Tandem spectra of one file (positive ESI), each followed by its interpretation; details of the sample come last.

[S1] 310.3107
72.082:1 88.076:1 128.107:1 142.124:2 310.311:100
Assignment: The ion is C20H40NO+. This scan alone may not settle the call. (p = 0.93). Observed at 9.4 min.
Possible structures for C20H39NO [M+H]+ (probability): N-[(Z)-octadec-9-enyl]acetamide, CCCCCCCCC=CCCCCCCCCNC(C)=O (9%); 1-Hexadecanoylpyrrolidine, CCCCCCCCCCCCCCCC(=O)N1CCCC1 (4%); 5,9-dimethyl-N-octyldec-8-enamide, CCCCCCCCNC(=O)CCCC(C)CCC=C(C)C (4%); not listed (83%)

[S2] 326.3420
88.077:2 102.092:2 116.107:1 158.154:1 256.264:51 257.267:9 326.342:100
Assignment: Ion C21H44NO+, likely [M+H]+ of C21H43NO; structure open. Likely class: Fatty Acyls. (p = 1.00). Observed at 9.5 min.
Possible structures for C21H43NO [M+H]+ (probability): amylamine-C16:0, CCCCCCCCCCCCCCCC(=O)NCCCCC (16%); N-(3-methylbutyl)hexadecanamide, CCCCCCCCCCCCCCCC(=O)NCCC(C)C (10%); CCCCCCCCCCCCCCCC(=O)NCC(C)CC (in silico) (6%); not listed (68%)

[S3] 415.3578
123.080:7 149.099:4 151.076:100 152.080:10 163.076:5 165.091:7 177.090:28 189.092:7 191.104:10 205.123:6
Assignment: Ion formula probably C28H47O2+. Likely class: Prenol lipids. (p = 0.87). Observed at 10.2 min.
Possible structures for C28H46O2 [M+H]+ (probability): CC(C)=CCCC(C)CCCC(C)CCCC1(C)CCc2cc(O)c(C)c(C)c2O1 (28%); CC(C)=CCCC(C)CCCC(C)CCCC1(C)CCc2c(C)c(O)cc(C)c2O1 (13%); not listed (59%)

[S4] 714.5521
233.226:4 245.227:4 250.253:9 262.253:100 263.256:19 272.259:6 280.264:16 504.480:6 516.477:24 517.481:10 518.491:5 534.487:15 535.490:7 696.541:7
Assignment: Tentatively the lipid HexCer 34:2;O3 (C40H75NO9, [M+H]+). (p = 0.53). Observed at 9.9 min.

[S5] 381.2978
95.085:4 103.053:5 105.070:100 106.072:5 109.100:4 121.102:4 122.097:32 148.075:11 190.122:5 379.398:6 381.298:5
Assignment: Likely the lipid MG 18:0 (C21H42O4, [M+Na]+). Another ion of the same compound would help confirm this. (p = 0.73). Observed at 9.1 min.

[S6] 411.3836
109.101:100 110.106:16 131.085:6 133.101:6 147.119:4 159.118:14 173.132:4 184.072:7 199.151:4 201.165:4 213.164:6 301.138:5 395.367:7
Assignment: Ion C26H51O3+, likely [M+H]+ of C26H50O3; structure open. This scan alone may not settle the call. (p = 0.88). Observed at 9.8 min.

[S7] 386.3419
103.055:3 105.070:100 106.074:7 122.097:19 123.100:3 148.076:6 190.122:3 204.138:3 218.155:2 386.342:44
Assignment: Tentatively the lipid FA 18:1 amide of phenethylamine (C26H43NO, [M+H]+). (p = 0.52). Observed at 9.5 min.

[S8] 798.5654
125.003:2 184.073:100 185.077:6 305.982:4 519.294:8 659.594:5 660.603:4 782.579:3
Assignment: Ion C44H81NO9P+, likely [M+H]+ of C44H80NO9P; structure open. (p = 0.80). Observed at 10.1 min.

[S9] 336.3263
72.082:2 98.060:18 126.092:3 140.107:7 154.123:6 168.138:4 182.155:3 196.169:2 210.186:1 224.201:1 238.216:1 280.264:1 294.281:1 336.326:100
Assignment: Tentatively the lipid FA 18:1 amide of pyrrolidine (C22H41NO, [M+H]+). (p = 0.56). Observed at 9.5 min.

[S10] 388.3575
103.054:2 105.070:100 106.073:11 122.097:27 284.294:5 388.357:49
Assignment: [M+H]+ of C26H45NO; a weak lead is N-(2-phenylethyl)octadecanamide, CCCCCCCCCCCCCCCCCC(=O)NCCc1ccccc1 or something close to it. This structure is predicted, not taken from a compound database. Likely class: Fatty Acyls. (p = 0.67). Observed at 9.9 min.
Possible structures for C26H45NO [M+H]+ (probability): N-(2-phenylethyl)octadecanamide, CCCCCCCCCCCCCCCCCC(=O)NCCc1ccccc1 (in silico) (67%); not listed (33%)

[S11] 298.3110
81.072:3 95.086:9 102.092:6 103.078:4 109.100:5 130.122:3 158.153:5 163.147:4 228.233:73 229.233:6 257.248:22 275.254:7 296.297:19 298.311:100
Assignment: [M+H]+ of C19H39NO; probably amylamine-C14:0, CCCCCCCCCCCCCC(=O)NCCCCC or a near isomer. (p = 0.74). Observed at 8.9 min.
Possible structures for C19H39NO [M+H]+ (probability): amylamine-C14:0, CCCCCCCCCCCCCC(=O)NCCCCC (4%); CCCCCCCCCCCCCC(=O)NCC(C)CC (in silico) (3%); 3-methylbutan-1-amine tetradecanoyl chloride, CCCCCCCCCCCCCC(=O)NCCC(C)C (3%); not listed (90%)

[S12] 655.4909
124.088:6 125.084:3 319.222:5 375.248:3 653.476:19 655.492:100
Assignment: Ion formula probably C39H68NaO6+. This scan alone may not settle the call. Observed at 10.4 min.

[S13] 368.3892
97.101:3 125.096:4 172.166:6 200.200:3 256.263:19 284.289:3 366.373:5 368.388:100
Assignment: The ion is C24H50NO+. Observed at 10.3 min.

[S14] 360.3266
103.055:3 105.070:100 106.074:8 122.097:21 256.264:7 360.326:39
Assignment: [M+H]+ of C24H41NO; probably C16 0 N-Acyl 2-phenylethylamine, CCCCCCCCCCCCCCCC(=O)NCCc1ccccc1 or a near isomer. (p = 0.80). Observed at 9.4 min.
Possible structures for C24H41NO [M+H]+ (probability): C16 0 N-Acyl 2-phenylethylamine, CCCCCCCCCCCCCCCC(=O)NCCc1ccccc1 (80%); not listed (20%)

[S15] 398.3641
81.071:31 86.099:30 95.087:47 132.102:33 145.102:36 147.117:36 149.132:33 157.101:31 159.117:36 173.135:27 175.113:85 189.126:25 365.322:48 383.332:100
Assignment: The ion is C24H48NO3+. This scan alone may not settle the call. Observed at 9.5 min.

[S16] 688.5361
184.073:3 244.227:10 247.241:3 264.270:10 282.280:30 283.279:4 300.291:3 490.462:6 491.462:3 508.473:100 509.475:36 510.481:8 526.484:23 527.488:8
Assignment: Tentatively the lipid HexCer 32:1;O3 (C38H73NO9, [M+H]+). (p = 0.55). Observed at 9.6 min.

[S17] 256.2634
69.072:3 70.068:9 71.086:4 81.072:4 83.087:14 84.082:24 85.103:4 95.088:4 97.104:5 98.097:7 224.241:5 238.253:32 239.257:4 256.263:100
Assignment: The ion is C16H34NO+. This scan alone may not settle the call. Observed at 9.2 min.

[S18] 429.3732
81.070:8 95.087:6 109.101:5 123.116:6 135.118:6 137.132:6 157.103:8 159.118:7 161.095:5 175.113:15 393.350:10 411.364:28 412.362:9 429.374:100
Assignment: The ion is C29H49O2+. Likely class: Prenol lipids. This scan alone may not settle the call. (p = 0.96). Observed at 9.9 min.
Possible structures for C29H48O2 [M+H]+ (probability): Cc1c(C)c2c(c(C)c1O)CCC(C)(C=CCC(C)CCCC(C)CCCC(C)C)O2 (23%); not listed (77%)

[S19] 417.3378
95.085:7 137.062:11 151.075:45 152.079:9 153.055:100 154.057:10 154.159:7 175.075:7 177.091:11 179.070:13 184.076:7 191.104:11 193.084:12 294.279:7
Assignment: Ion C27H45O3+, likely [M+H]+ of C27H44O3; structure open. This scan alone may not settle the call. (p = 0.79). Observed at 10.4 min.
Possible structures for C27H44O3 [M+H]+ (probability): Octadecyl cis-p-coumarate, CCCCCCCCCCCCCCCCCCOC(=O)C=Cc1ccc(O)cc1 (29%); 3-(4-octadecoxyphenyl)prop-2-enoic acid, CCCCCCCCCCCCCCCCCCOc1ccc(C=CC(=O)O)cc1 (4%); not listed (67%)

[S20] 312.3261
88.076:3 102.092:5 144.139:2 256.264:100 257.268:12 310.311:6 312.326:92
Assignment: Ion C20H42NO+, likely [M+H]+ of C20H41NO; structure open. (p = 0.98). Observed at 9.3 min.
Possible structures for C20H41NO [M+H]+ (probability): Palmitamide, N-isobutyl-, CCCCCCCCCCCCCCCC(=O)NCC(C)C (9%); N-butylhexadecanamide, CCCCCCCCCCCCCCCC(=O)NCCCC (8%); not listed (83%)

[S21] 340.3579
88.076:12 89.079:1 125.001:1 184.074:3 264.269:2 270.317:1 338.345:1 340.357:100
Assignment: Ion formula probably C22H46NO+. (p = 0.84). Observed at 10.0 min.
Possible structures for C22H45NO [M+H]+ (probability): Docosanamide, CCCCCCCCCCCCCCCCCCCCCC(N)=O (11%); 4-(16-methylheptadecyl)morpholine, CC(C)CCCCCCCCCCCCCCCN1CCOCC1 (4%); 4-octadecylmorpholine, CCCCCCCCCCCCCCCCCCN1CCOCC1 (4%); not listed (81%)

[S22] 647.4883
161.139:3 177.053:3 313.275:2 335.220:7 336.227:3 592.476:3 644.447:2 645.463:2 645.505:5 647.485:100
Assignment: Ion formula probably C37H68NaO7+. This scan alone may not settle the call. (p = 0.73). Observed at 10.3 min.

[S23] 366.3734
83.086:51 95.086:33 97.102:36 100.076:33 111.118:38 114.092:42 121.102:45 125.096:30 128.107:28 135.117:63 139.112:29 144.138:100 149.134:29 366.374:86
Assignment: Ion C24H48NO+, likely [M+H]+ of C24H47NO; structure open. (p = 0.79). Observed at 10.3 min.

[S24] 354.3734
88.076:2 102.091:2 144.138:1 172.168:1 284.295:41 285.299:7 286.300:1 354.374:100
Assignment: Ion C23H48NO+, likely [M+H]+ of C23H47NO; structure open. Likely class: Fatty Acyls. (p = 1.00). Observed at 10.1 min.
Possible structures for C23H47NO [M+H]+ (probability): amylamine-C18:0, CCCCCCCCCCCCCCCCCC(=O)NCCCCC (30%); N-(3-methylbutyl)octadecanamide, CCCCCCCCCCCCCCCCCC(=O)NCCC(C)C (14%); CCCCCNC(=O)CCCCCCCCCCCCCCC(C)C (in silico) (5%); CCCCCCCCCCCCCCCCCC(=O)NCC(C)CC (in silico) (4%); not listed (47%)

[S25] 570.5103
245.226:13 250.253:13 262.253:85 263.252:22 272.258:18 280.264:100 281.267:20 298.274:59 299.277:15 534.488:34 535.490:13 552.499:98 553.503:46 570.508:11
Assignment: Ion C34H68NO5+, likely [M+H]+ of C34H67NO5; structure open. (p = 0.99). Observed at 10.3 min.

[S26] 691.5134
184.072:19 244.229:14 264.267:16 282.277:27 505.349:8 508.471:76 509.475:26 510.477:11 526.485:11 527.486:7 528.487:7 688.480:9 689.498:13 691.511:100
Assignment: Ion formula probably C39H72NaO8+. This scan alone may not settle the call. Observed at 9.5 min.

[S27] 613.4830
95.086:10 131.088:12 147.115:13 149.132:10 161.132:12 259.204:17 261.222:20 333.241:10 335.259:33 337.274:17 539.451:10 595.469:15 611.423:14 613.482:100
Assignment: The ion is C39H65O5+. This scan alone may not settle the call. Observed at 10.2 min.

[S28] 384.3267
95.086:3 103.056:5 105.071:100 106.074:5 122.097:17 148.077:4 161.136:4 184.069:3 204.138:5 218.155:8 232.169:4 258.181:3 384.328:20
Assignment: Ion C26H42NO+, likely [M+H]+ of C26H41NO; structure open. Likely class: Fatty Acyls. (p = 0.72). Observed at 9.1 min.

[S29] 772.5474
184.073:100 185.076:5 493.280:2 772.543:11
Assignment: Likely the lipid PC 34:3;O (C42H78NO9P, [M+H]+). (p = 0.85). Observed at 10.1 min.

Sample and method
Source given for the study: food metagenome
MS platform: maXis
Study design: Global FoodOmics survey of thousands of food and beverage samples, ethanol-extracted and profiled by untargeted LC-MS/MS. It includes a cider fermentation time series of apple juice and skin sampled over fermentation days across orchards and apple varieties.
Extract: ethanol-water
Material: food
Method: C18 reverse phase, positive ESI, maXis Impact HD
Study: GFOP - Food - Plate1-26;28
